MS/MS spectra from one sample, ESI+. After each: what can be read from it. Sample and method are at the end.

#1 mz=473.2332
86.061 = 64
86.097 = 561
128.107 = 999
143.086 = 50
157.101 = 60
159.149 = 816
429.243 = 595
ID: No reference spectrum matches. No confident formula. By mass alone: 159.149 C8H19N2O+, 157.101 C12H13+, 143.086 C11H11+, 128.107 C7H14NO+, 86.097 C5H12N+, 86.061 C4H8NO+. Commonly read as 86.097 (leucine or isoleucine immonium), though other structures fit. Eluted at 9.3 min.

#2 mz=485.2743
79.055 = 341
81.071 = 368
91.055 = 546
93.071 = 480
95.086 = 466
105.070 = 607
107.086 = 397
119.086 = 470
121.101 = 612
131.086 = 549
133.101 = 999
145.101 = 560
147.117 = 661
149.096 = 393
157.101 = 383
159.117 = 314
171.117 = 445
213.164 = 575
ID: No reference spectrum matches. No confident formula. By mass alone: 157.101 C12H13+, 149.096 C10H13O+, 147.117 C11H15+, 131.086 C10H11+, 121.101 C9H13+, 119.086 C9H11+, 107.086 C8H11+, 105.070 C8H9+, 95.086 C7H11+, 93.071 C7H9+, 91.055 C7H7+, 81.071 C6H9+, 79.055 C6H7+. Commonly read as 91.055 (benzyl or tropylium), though other structures fit. Eluted at 9.3 min.

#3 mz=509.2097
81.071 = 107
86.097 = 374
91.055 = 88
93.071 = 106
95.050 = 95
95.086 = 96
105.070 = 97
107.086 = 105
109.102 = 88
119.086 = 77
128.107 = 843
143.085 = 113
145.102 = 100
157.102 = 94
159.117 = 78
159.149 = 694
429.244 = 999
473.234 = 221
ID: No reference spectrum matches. No confident formula. Precursor loses HCl to 473.234, HPO3 to 429.244. By mass alone: 159.149 C8H19N2O+, 157.102 C12H13+, 143.085 C11H11+, 128.107 C7H14NO+, 119.086 C9H11+, 109.102 C8H13+, 107.086 C8H11+, 105.070 C8H9+, 95.086 C7H11+, 95.050 C6H7O+, 93.071 C7H9+, 91.055 C7H7+, 86.097 C5H12N+, 81.071 C6H9+. Eluted at 9.3 min.

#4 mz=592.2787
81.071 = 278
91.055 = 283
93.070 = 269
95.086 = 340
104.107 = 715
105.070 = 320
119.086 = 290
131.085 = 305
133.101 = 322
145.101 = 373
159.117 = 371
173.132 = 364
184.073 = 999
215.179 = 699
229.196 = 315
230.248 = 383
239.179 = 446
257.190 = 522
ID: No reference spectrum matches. No confident formula. By mass alone: 119.086 C9H11+, 105.070 C8H9+, 104.107 C5H14NO+, 95.086 C7H11+, 93.070 C7H9+, 91.055 C7H7+, 81.071 C6H9+. Commonly read as 104.107 (choline), 91.055 (benzyl or tropylium), though other structures fit. Eluted at 9.4 min.

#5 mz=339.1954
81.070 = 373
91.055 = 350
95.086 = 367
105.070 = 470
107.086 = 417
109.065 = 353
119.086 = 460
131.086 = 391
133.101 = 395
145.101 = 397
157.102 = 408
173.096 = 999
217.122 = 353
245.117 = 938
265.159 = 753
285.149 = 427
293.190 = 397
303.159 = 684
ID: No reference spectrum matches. No confident formula. Precursor loses CH2O2 to 293.190. By mass alone: 173.096 C12H13O+, 157.102 C12H13+, 131.086 C10H11+, 119.086 C9H11+, 109.065 C7H9O+, 107.086 C8H11+, 105.070 C8H9+, 95.086 C7H11+, 91.055 C7H7+, 81.070 C6H9+. Commonly read as 91.055 (benzyl or tropylium), though other structures fit. Eluted at 9.4 min.

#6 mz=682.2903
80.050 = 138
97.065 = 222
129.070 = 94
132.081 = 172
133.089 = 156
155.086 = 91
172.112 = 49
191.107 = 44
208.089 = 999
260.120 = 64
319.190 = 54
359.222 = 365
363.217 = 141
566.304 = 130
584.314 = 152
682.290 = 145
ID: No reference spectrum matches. No confident formula. Precursor loses H3PO4 to 584.314. By mass alone: 155.086 C12H11+, 132.081 C9H10N+, 129.070 C10H9+, 97.065 C6H9O+, 80.050 C5H6N+. Eluted at 9.4 min.

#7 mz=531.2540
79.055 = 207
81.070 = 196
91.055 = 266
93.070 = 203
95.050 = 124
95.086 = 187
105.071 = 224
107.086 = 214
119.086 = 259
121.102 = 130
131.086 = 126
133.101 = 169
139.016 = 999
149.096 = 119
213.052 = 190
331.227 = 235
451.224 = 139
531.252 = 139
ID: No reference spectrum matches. Formula candidates: C26H44O7PS+ (score 0.11, explains 100%). By mass alone: 149.096 C10H13O+, 131.086 C10H11+, 121.102 C9H13+, 119.086 C9H11+, 107.086 C8H11+, 105.071 C8H9+, 95.086 C7H11+, 95.050 C6H7O+, 93.070 C7H9+, 91.055 C7H7+, 81.070 C6H9+, 79.055 C6H7+. Commonly read as 91.055 (benzyl or tropylium), though other structures fit. Eluted at 9.4 min.

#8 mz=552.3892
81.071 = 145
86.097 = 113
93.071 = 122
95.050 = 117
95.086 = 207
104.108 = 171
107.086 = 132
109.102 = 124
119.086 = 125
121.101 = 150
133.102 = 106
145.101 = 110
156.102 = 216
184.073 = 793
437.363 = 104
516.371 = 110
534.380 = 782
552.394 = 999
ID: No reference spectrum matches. No confident formula. Precursor loses H2O to 534.380. By mass alone: 156.102 C8H14NO2+, 121.101 C9H13+, 119.086 C9H11+, 109.102 C8H13+, 107.086 C8H11+, 104.108 C5H14NO+, 95.086 C7H11+, 95.050 C6H7O+, 93.071 C7H9+, 86.097 C5H12N+, 81.071 C6H9+. Commonly read as 104.108 (choline), though other structures fit. Eluted at 9.4 min.

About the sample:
Source given for the study: environmental samples
Instrument: Q Exactive
Preparation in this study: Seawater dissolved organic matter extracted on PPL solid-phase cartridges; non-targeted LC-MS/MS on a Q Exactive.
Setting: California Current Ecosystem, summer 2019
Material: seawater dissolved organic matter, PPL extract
Extract: PPL solid-phase extraction
Project: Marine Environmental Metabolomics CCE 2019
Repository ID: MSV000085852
